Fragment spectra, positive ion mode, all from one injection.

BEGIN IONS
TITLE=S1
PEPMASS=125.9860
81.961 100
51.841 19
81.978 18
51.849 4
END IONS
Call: Likely inorganic or metal-containing ion. A better scan would help confirm this. (p = 0.74). Retention time: 0.4 min.

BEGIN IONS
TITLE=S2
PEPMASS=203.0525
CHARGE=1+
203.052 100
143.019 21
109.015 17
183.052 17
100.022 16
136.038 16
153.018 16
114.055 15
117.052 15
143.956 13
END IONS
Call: Losses from the precursor: C3H2O3 to 117.052. Retention time: 0.6 min.

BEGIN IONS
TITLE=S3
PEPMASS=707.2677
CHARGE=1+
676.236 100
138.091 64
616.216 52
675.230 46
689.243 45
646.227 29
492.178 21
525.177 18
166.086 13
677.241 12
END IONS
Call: Unknown. Retention time: 1.6 min.

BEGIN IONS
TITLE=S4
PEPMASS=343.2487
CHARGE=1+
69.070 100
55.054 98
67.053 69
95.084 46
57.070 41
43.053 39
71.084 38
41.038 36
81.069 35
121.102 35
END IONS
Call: Likely formula C19H34O5 ([M+H]+, ion C19H35O5+). A better scan would help confirm this. (p = 0.82). Retention time: 2.1 min.

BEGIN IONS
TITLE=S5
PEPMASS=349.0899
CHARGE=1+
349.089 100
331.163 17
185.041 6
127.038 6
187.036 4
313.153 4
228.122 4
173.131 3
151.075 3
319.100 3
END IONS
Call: The ion is C15H18NaO8+. A better scan would help confirm this. Retention time: 1.1 min.

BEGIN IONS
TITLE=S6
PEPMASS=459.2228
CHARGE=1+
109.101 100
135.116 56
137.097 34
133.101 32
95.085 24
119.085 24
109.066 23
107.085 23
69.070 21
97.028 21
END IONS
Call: Assigned ions: 137.097 C9H13O+, 135.116 C10H15+, 109.101 C8H13+. [M+H]+ of C22H34O10; a weak lead is CC1=CC(=O)CC(C)(C)C1CCC(C)OC1OC(COC(=O)CC(=O)O)C(O)C(O)C1O or something close to it. Likely class: Fatty Acyls. (p = 0.51). Retention time: 1.5 min.
Ranked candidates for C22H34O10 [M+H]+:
CC1=CC(=O)CC(C)(C)C1CCC(C)OC1OC(COC(=O)CC(=O)O)C(O)C(O)C1O 38%
other 62%

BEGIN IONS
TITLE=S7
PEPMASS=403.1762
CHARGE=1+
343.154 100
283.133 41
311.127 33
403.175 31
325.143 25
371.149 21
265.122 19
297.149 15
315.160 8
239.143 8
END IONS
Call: Ion formula probably C22H27O7+. (p = 0.54). Retention time: 2.3 min.
Ranked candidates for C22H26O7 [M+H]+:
C=C1CC23CC1CCC2C12OC(=O)C(C)(C4OC4C1OC(C)=O)C2C3C(=O)OC 20%
COC(=O)C1C2C3(CCC(OC(C)=O)C2(C)C(=O)O3)C2CCC3=C(C)C(=O)C12C3 9%
C=C1CC23CC1(OC(C)=O)CCC2C12CCC(=O)C(C)(C(=O)O1)C2C3C(=O)OC 4%
other 67%

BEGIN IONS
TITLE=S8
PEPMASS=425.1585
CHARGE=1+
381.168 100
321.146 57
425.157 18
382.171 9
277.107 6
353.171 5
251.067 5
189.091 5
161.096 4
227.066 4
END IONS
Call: Ion formula probably C22H26NaO7+. A better scan would help confirm this. (p = 0.80). Retention time: 2.3 min.

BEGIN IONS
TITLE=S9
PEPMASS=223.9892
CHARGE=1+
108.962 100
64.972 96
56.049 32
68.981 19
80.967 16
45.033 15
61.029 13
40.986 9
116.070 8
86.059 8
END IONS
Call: Likely inorganic or metal-containing ion. (p = 0.80). Retention time: 0.4 min.

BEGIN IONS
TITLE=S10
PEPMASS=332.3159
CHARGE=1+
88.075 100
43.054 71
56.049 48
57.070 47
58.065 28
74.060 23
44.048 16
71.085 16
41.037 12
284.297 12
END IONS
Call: Likely formula C19H41NO3 ([M+H]+, ion C19H42NO3+). Likely class: Organonitrogen compounds. (p = 0.85). Retention time: 1.8 min.
Ranked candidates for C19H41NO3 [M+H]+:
CCCCCCCCCCCCCCC[N+]([O-])(CCO)CCO (in silico) 16%
other 84%

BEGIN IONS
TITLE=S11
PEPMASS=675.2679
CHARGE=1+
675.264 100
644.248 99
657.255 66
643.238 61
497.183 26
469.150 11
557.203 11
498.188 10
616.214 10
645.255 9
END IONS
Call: Candidate ion formulas, none certain: C38H40N2NaO8+, score 0.28; C40H39N2O8+, score 0.14. Losses from the precursor: H2O to 657.255, CH4O to 643.238. Retention time: 1.7 min.

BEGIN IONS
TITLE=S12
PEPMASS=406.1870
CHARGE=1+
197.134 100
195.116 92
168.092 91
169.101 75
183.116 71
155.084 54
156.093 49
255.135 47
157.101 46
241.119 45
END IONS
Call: Likely calcium adduct ion: CaC17H34O8+. (p = 0.76). Retention time: 2.4 min.

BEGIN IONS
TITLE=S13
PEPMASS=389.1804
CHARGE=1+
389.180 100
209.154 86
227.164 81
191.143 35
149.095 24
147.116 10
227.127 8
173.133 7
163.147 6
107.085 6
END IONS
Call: Ion formula probably C18H29O9+. A better scan would help confirm this. (p = 0.72). Retention time: 1.4 min.
Ranked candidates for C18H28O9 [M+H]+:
CC=CC(CC1C(=O)CCC1CC(=O)O)OC1OC(CO)C(O)C(O)C1O 9%
12:4+3O fatty acyl hexoside, O=C(O)CC1CCC(=O)C1CC=CCCOC1OC(CO)C(O)C(O)C1O 3%
other 88%

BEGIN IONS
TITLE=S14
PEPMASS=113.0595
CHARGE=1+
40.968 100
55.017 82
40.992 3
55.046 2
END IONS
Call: The ion is C6H9O2+. Some main peaks are unassigned, so the spectrum may be mixed. Retention time: 2.1 min.

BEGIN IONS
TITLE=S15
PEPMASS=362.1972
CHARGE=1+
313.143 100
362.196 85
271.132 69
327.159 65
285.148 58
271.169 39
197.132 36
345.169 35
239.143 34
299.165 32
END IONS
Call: Likely calcium adduct ion: CaC16H34O6+. (p = 0.81). Retention time: 2.4 min.

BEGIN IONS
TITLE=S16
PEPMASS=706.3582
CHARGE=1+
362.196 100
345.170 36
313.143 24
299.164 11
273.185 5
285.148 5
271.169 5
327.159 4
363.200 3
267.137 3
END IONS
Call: Likely formula C20H24O5 ([2M+NH4]+, ion C40H52NO10+). Another ion of the same compound would help confirm this. (p = 0.80). Retention time: 2.5 min.

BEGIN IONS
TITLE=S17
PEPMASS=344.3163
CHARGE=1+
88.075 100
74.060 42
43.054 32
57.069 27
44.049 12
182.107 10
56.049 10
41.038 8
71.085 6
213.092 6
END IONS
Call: Likely formula C20H41NO3 ([M+H]+, ion C20H42NO3+). (p = 0.80). Retention time: 1.9 min.

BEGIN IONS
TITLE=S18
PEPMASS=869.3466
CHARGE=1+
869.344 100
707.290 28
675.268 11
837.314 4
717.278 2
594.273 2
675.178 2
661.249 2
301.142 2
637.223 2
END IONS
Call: Likely formula C42H52N4O16 ([M+H]+, ion C42H53N4O16+). Likely class: Tetrapyrroles and derivatives. A better scan would help confirm this. (p = 0.86). Retention time: 1.6 min.

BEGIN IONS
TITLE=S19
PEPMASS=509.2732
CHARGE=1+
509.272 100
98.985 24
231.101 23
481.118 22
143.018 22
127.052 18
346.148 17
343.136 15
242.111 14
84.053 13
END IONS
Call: Ion formula probably C25H42NaO9+. A better scan would help confirm this. Retention time: 2.1 min.

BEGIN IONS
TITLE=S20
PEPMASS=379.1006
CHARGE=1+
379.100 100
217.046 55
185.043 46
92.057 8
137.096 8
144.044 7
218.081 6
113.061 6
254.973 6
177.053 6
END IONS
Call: Likely formula C16H20O9 ([M+Na]+, ion C16H20NaO9+). (p = 0.80). Retention time: 1.2 min.
Ranked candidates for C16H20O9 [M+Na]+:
Feruloyl Hexoside, COc1cc(C=CC(=O)OC2OC(CO)C(O)C(O)C2O)ccc1O 10%
other 90%

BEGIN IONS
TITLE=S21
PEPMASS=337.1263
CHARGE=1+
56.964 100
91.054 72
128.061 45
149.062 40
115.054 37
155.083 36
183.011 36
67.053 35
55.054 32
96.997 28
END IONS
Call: Likely formula C15H22O7 ([M+Na]+, ion C15H22NaO7+). A better scan would help confirm this. (p = 0.90). Retention time: 2.1 min.

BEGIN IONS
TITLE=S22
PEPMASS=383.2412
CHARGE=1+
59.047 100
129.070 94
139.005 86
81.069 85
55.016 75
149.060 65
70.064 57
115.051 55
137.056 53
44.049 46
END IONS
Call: By mass alone: 129.070 C10H9+, 81.069 C6H9+, 70.064 C4H8N+, 44.049 C2H6N+. Possible markers: 70.064 (proline immonium). Retention time: 2.1 min.

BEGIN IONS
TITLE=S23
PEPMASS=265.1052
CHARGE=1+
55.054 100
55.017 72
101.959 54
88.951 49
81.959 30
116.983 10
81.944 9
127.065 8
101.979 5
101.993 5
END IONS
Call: Ion formula probably C12H18NaO5+. A better scan would help confirm this. (p = 0.70). Retention time: 2.1 min.

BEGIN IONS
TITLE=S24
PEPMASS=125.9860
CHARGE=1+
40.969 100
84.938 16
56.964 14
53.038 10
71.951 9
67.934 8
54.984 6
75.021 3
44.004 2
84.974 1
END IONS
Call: Likely inorganic or metal-containing ion. (p = 0.80). Retention time: 0.3 min.

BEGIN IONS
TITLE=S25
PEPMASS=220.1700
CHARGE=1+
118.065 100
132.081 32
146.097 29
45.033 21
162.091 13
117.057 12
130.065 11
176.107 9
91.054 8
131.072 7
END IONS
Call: Fragments: 132.081 C9H10N+, 118.065 C8H8N+. Likely formula C14H21NO ([M+H]+, ion C14H22NO+). (p = 0.75). Retention time: 1.4 min.

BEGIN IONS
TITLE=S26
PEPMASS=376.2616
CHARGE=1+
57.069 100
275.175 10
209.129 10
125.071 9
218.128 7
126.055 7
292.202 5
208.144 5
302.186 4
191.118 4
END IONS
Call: Likely CC(C)(C)C(=O)Nc1cc(NC(=O)C(C)(C)C)cc(NC(=O)C(C)(C)C)c1 (C21H33N3O3, [M+H]+). Likely class: Benzene and substituted derivatives. (p = 0.74). Retention time: 2.3 min.
Ranked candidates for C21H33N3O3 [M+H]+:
CC(C)(C)C(=O)Nc1cc(NC(=O)C(C)(C)C)cc(NC(=O)C(C)(C)C)c1 74%
other 26%

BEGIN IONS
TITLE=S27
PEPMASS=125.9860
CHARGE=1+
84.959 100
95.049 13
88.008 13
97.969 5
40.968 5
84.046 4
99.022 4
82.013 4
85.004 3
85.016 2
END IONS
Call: Likely calcium adduct ion: CaC3H4NO2+. (p = 0.75). Retention time: 1.0 min.

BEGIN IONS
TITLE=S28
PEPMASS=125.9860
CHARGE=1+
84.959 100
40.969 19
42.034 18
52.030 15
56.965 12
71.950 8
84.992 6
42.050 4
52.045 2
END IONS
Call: Likely inorganic or metal-containing ion. (p = 0.80). Retention time: 2.2 min.

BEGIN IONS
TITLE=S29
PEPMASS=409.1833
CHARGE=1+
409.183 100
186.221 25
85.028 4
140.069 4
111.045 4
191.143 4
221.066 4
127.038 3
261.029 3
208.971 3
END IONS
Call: By mass alone: 111.045 C6H7O2+, 85.028 C4H5O2+. Retention time: 1.2 min.

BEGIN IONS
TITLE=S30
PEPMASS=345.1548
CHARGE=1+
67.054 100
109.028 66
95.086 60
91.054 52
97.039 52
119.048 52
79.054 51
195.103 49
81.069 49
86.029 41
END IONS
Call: Likely formula C16H24O8 ([M+H]+, ion C16H25O8+). A better scan would help confirm this. (p = 0.73). Retention time: 1.4 min.
Ranked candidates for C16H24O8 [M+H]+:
CC1=COC(=O)C2C(C)CCC12OC1OC(CO)C(O)C(O)C1O 11%
other 89%

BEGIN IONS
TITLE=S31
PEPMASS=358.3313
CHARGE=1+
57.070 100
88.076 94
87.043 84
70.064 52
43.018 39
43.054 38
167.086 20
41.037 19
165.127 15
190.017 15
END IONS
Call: Assigned ions: 88.076 C4H10NO+, 57.070 C4H9+. Likely formula C21H43NO3 ([M+H]+, ion C21H44NO3+). (p = 0.71). Retention time: 1.9 min.

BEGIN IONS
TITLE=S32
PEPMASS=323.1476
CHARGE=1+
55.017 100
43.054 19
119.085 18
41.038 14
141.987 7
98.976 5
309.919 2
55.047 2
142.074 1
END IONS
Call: Ion formula probably C15H24NaO6+. A better scan would help confirm this. (p = 0.72). Retention time: 2.3 min.
Ranked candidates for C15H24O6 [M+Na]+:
2-[2-(2-prop-2-enoyloxypropoxy)propoxy]propyl prop-2-enoate, C=CC(=O)OCC(C)OCC(C)OCC(C)OC(=O)C=C 22%
C=CC(=O)OC(C)COCC(C)OCC(C)OC(=O)C=C 4%
C=CC(=O)OCCOCC(C)(C)COCCOC(=O)C=C 3%
other 71%

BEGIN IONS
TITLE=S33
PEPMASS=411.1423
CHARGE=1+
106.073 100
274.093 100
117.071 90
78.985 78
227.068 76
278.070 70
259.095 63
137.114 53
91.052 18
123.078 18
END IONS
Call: Ion formula probably C21H24NaO7+. A better scan would help confirm this. Retention time: 2.3 min.

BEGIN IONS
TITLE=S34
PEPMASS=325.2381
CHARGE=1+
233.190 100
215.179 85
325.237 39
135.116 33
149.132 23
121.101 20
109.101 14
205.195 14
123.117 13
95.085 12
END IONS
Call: Fragments: 233.190 C16H25O+, 215.179 C16H23+, 149.132 C11H17+, 135.116 C10H15+. Likely the lipid MG 16:3 (C19H32O4, [M+H]+). (p = 0.86). Retention time: 2.0 min.

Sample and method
Source: Thapsia garganica
Preparation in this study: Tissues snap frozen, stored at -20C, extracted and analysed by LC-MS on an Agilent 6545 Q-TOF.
Dataset: Thapsia Chemical Defense
